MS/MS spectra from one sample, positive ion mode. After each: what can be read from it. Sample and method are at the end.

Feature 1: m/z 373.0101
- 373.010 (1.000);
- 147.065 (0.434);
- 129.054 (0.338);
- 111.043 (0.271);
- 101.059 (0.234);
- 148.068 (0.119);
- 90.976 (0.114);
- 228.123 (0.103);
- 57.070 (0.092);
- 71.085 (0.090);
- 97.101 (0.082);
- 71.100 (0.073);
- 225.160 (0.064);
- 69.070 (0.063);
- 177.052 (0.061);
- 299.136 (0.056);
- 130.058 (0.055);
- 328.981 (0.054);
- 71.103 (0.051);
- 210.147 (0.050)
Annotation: [M+K]+ of C13H16Cl2N2O4; best candidate, uncertain: CC(=O)Nc1ccc(C(O)C(CO)NC(=O)C(Cl)Cl)cc1. This ion alone may not settle the call. RT 114 s.
Peak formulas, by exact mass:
- 57.070: C4H9+
- 69.070: C5H9+
- 71.085: C5H11+
- 97.101: C7H13+
- 101.059: C5H9O2+
- 111.043: C6H7O2+
- 129.054: C6H9O3+
- 147.065: C6H11O4+
- 373.010: C13H16Cl2KN2O4+ (precursor)

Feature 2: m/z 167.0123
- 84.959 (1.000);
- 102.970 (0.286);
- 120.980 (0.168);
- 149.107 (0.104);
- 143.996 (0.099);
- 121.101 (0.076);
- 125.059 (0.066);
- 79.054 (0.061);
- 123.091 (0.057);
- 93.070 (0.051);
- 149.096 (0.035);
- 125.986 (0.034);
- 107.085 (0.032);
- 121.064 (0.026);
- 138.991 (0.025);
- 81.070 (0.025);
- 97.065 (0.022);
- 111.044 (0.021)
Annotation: Reads as inorganic or metal-containing ion. RT 116 s.

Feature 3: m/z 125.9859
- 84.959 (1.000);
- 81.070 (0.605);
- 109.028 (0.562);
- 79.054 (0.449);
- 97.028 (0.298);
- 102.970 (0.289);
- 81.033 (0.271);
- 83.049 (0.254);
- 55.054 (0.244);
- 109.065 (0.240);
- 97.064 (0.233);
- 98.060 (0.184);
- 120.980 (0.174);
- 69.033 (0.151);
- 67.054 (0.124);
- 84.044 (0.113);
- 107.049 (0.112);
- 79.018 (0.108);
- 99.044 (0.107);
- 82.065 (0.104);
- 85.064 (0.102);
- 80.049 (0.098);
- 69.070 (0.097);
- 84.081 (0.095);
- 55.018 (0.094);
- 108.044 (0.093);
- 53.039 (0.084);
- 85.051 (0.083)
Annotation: Fragments with one fitting formula: 79.018 C5H3O+. Formula: undetermined. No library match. RT 114 s.

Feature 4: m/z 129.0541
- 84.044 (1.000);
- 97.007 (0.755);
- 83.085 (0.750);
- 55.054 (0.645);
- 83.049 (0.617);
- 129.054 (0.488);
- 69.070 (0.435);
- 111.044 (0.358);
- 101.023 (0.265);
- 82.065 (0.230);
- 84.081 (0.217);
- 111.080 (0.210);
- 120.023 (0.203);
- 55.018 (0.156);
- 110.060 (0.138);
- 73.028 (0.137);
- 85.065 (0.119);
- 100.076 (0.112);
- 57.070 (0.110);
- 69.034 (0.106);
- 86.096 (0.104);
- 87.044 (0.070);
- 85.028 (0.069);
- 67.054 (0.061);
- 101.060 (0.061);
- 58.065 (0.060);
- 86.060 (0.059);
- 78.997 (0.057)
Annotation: Precursor loses H2O to 111.044, C2H4 to 101.023, CH2O2 to 83.049, C2H2O3 to 55.054. Fragments with one fitting formula: 111.044 C6H7O2+, 101.060 C5H9O2+, 101.023 C4H5O3+, 87.044 C4H7O2+, 85.065 C5H9O+, 85.028 C4H5O2+, 84.044 C4H6NO+, 83.049 C5H7O+, 73.028 C3H5O2+, 69.070 C5H9+, 69.034 C4H5O+, 67.054 C5H7+, 57.070 C4H9+, 55.054 C4H7+, 55.018 C3H3O+. Possible markers: 84.044 (glutamate or glutamine fragment). Formula: undetermined. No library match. RT 108 s.

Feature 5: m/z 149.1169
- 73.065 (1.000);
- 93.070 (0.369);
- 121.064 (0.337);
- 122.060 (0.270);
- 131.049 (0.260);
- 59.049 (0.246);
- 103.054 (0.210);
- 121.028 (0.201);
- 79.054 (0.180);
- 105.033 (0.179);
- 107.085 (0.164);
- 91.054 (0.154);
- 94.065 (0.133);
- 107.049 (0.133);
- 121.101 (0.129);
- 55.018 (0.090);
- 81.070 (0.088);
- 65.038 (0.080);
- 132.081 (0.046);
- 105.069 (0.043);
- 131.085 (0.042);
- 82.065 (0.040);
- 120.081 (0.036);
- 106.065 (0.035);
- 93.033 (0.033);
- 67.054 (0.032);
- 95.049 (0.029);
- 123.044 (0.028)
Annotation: Likely formula C7H16O3 ([M+H]+, ion C7H17O3+). RT 106 s.

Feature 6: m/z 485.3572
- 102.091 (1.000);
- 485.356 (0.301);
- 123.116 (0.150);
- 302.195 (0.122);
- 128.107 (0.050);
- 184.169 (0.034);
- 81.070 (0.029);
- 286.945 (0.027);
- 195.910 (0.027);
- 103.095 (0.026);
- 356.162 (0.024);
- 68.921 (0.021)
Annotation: [M+H]+ of C26H48N2O6, probably CC1(C)CC(OC(=O)CCC(=O)OC2CC(C)(C)N(CCO)C(C)(C)C2)CC(C)(C)N1CCO. Class: Piperidines. RT 109 s.
Ranked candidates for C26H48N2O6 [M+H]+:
- CC1(C)CC(OC(=O)CCC(=O)OC2CC(C)(C)N(CCO)C(C)(C)C2)CC(C)(C)N1CCO, p=72%
- CCON1C(C)(C)CC(OC(=O)CCC(=O)OC2CC(C)(C)N(OCC)C(C)(C)C2)CC1(C)C, p=4%
- not listed, p=24%
Peak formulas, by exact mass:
- 102.091: C5H12NO+
- 123.116: C9H15+
- 128.107: C7H14NO+
- 302.195: C15H28NO5+ (*OC(=O)CCC(=O)OC1CC(C)(C)N(CCO)C(C)(C)C1)
- 485.356: C26H49N2O6+ (precursor)

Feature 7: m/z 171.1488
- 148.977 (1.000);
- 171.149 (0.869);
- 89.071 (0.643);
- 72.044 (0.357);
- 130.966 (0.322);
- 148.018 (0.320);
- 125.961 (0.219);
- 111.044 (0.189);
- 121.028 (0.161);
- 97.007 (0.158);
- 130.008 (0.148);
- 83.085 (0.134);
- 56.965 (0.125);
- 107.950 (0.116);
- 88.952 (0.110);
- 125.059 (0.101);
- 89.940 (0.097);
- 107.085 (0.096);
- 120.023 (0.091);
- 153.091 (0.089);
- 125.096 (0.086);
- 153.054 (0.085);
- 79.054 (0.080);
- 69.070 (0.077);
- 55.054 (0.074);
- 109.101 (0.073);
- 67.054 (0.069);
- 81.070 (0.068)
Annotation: Best ion formula, uncertain: C9H19N2O+. Much of the strong signal is not assigned to this ion. RT 123 s.

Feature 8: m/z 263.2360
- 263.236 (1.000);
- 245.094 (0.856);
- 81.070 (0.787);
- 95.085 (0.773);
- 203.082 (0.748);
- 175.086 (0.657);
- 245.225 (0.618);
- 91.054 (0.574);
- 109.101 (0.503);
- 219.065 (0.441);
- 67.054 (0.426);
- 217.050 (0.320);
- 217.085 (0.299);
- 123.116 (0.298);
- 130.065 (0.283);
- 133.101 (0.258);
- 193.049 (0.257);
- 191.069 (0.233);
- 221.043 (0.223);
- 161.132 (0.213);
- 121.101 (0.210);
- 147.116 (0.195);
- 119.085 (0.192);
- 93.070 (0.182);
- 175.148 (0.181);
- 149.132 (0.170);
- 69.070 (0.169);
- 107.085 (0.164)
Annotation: Ion formula C18H31O+; adduct and structure open. RT 104 s.
Peak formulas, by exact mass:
- 67.054: C5H7+
- 69.070: C5H9+
- 81.070: C6H9+
- 91.054: C7H7+
- 93.070: C7H9+
- 95.085: C7H11+
- 107.085: C8H11+
- 109.101: C8H13+
- 119.085: C9H11+
- 121.101: C9H13+
- 123.116: C9H15+
- 133.101: C10H13+
- 147.116: C11H15+
- 149.132: C11H17+
- 161.132: C12H17+
- 175.148: C13H19+
- 245.225: C18H29+
- 263.236: C18H31O+ (precursor)

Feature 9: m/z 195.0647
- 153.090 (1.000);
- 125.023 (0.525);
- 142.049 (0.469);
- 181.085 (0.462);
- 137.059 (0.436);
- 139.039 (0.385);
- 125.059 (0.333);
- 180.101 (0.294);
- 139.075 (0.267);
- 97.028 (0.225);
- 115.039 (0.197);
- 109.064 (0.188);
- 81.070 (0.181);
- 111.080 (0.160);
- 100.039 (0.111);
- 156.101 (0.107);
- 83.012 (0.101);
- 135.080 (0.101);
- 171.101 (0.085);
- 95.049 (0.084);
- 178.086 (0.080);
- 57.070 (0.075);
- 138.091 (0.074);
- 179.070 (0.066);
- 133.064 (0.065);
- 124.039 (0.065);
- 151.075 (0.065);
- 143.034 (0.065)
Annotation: Likely formula C10H10O4 ([M+H]+, ion C10H11O4+). RT 116 s.
Peak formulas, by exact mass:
- 81.070: C6H9+
- 83.012: C4H3O2+
- 95.049: C6H7O+
- 97.028: C5H5O2+
- 109.064: C7H9O+
- 111.080: C7H11O+
- 115.039: C5H7O3+
- 125.023: C6H5O3+
- 125.059: C7H9O2+
- 133.064: C9H9O+
- 137.059: C8H9O2+
- 139.039: C7H7O3+
- 139.075: C8H11O2+
- 143.034: C6H7O4+
- 151.075: C9H11O2+

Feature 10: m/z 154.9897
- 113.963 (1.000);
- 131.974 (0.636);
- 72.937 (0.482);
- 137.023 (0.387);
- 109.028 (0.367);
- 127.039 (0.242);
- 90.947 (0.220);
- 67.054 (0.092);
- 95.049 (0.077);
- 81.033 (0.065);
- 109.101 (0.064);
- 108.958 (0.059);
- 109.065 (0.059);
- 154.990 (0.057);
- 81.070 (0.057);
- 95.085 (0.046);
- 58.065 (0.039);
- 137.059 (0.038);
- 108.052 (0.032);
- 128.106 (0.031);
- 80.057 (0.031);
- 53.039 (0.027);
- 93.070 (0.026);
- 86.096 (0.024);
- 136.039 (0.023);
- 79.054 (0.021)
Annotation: Likely iron adduct ion: FeC4H7N2O+. RT 122 s.

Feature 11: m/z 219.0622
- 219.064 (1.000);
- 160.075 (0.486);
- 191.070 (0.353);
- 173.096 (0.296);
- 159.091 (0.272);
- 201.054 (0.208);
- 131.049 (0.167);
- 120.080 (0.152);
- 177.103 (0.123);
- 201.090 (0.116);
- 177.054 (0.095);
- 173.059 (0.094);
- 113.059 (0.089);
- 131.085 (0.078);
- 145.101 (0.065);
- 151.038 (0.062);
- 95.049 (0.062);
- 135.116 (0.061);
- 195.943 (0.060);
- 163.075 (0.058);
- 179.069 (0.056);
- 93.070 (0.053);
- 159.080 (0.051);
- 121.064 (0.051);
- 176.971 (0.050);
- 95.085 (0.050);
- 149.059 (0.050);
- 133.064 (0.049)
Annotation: Fragments with one fitting formula: 151.038 C8H7O3+, 121.064 C8H9O+, 113.059 C6H9O2+, 95.085 C7H11+, 95.049 C6H7O+, 93.070 C7H9+. Formula: undetermined. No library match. RT 119 s.

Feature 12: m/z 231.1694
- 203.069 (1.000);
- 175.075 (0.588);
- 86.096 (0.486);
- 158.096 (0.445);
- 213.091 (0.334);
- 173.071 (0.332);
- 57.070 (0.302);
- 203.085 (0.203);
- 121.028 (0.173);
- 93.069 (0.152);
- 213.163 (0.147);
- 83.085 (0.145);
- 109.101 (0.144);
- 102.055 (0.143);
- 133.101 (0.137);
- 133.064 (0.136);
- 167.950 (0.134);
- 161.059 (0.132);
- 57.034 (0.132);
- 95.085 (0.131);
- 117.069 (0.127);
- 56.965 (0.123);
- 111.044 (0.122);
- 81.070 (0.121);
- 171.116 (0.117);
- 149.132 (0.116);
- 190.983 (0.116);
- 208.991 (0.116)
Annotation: Best ion formula, uncertain: C11H23N2O3+. A better scan would help confirm this. RT 120 s.

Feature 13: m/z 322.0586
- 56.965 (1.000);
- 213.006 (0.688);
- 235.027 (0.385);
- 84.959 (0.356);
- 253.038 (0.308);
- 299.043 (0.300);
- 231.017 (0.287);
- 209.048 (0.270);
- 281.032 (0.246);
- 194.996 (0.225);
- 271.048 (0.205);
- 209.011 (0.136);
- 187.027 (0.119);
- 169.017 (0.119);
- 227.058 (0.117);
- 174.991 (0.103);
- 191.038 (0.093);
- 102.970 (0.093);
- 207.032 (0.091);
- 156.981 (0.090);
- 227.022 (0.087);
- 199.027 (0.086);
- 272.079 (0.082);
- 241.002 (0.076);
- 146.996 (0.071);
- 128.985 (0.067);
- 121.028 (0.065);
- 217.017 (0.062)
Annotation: Likely calcium adduct ion: CaC13H16NO6+. RT 118 s.

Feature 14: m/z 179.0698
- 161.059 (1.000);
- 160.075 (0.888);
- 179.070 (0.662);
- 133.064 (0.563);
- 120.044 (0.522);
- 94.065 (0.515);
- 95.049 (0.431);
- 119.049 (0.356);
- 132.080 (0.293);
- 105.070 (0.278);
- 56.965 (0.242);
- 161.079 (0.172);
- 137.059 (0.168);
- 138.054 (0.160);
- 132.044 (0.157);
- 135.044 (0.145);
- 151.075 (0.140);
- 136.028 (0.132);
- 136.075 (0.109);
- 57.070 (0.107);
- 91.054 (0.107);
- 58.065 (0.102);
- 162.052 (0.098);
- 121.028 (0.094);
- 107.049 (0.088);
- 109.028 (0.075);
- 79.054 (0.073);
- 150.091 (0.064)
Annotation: Likely formula C10H10O3 ([M+H]+, ion C10H11O3+). RT 115 s.

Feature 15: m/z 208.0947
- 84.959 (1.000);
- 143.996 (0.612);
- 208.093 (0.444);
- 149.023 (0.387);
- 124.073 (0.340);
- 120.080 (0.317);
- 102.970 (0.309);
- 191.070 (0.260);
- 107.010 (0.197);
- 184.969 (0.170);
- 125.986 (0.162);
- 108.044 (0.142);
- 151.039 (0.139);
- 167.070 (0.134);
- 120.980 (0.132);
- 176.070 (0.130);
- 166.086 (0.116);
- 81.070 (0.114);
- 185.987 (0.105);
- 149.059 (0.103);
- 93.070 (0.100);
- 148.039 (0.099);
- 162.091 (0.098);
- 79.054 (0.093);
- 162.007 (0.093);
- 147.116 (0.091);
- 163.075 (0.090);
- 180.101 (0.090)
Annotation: Precursor loses CH4O to 176.070, C2H2O to 166.086. Fragments with one fitting formula: 167.070 C9H11O3+, 120.080 C8H10N+, 108.044 C6H6NO+, 93.070 C7H9+, 81.070 C6H9+, 79.054 C6H7+. Possible markers: 120.080 (phenylalanine immonium). Formula: undetermined. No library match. RT 123 s.

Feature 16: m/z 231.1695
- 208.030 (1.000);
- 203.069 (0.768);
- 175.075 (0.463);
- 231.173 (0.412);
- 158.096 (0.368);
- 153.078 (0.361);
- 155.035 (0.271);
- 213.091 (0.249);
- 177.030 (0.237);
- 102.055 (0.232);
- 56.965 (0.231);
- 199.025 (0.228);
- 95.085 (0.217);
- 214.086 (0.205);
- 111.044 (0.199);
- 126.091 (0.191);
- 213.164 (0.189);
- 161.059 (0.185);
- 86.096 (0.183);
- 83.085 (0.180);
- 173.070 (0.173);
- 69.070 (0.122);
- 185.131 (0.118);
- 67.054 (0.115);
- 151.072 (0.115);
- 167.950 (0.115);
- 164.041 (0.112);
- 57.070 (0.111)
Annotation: Best ion formula, uncertain: C11H23N2O3+. A better scan would help confirm this. RT 108 s.

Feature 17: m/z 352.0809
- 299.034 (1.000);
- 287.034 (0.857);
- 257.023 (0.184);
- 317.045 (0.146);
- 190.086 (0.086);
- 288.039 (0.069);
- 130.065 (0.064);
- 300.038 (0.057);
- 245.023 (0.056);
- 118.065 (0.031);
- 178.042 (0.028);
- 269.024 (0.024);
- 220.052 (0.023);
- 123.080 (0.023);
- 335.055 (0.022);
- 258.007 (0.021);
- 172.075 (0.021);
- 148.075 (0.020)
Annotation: [M+NH4]+ of C13H16Cl2N2O4; best candidate, uncertain: CC(=O)Nc1ccc(C(O)C(CO)NC(=O)C(Cl)Cl)cc1. Class: Benzene and substituted derivatives. RT 112 s.
Ranked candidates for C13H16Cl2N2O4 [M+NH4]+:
- CC(=O)Nc1ccc(C(O)C(CO)NC(=O)C(Cl)Cl)cc1, p=67%
- CC(=O)Nc1cccc(C(O)C(CO)NC(=O)C(Cl)Cl)c1 (in silico), p=3%
- not listed, p=30%
Peak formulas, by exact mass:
- 130.065: C9H8N+
- 190.086: C11H12NO2+
- 245.023: C10H11Cl2N2O+
- 257.023: C11H11Cl2N2O+
- 287.034: C12H13Cl2N2O2+
- 299.034: C13H13Cl2N2O2+
- 317.045: C13H15Cl2N2O3+

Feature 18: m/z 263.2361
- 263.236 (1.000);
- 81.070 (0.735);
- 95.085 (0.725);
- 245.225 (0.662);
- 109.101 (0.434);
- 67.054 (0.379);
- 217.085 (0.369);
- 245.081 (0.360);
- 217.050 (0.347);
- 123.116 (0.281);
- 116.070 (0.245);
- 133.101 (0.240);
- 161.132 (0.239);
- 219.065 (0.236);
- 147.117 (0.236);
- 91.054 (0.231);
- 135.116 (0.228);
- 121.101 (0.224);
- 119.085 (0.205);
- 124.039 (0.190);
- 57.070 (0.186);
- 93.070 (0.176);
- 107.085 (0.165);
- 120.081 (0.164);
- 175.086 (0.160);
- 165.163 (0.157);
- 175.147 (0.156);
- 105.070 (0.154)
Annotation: Precursor loses H2O to 245.225. Fragments with one fitting formula: 165.163 C12H21+, 161.132 C12H17+, 147.117 C11H15+, 135.116 C10H15+, 133.101 C10H13+, 123.116 C9H15+, 121.101 C9H13+, 119.085 C9H11+, 109.101 C8H13+, 107.085 C8H11+, 105.070 C8H9+, 95.085 C7H11+, 93.070 C7H9+, 91.054 C7H7+, 81.070 C6H9+, 67.054 C5H7+, 57.070 C4H9+. Possible markers: 91.054 (benzyl or tropylium). Formula: undetermined. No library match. RT 115 s.

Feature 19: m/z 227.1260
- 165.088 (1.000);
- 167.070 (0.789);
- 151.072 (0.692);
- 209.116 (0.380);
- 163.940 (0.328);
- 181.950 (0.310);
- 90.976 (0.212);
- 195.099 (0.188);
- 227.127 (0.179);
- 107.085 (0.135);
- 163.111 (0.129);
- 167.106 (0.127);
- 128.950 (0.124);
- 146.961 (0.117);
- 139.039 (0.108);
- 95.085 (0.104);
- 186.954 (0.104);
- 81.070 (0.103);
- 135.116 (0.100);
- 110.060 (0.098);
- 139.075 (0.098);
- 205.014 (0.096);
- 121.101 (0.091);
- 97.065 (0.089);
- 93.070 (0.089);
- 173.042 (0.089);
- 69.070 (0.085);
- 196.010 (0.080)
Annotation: Best ion formula, uncertain: C12H19O4+. A better scan would help confirm this. Much of the strong signal is not assigned to this ion. RT 109 s.

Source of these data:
Organism or sample type: Alternaria
Instrument: Q Exactive
Method: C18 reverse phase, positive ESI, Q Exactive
Time: 3 weeks
Material: fungal culture extract
Extract: ethyl acetate
Project: Chemical and Genetic Fungal Diversity
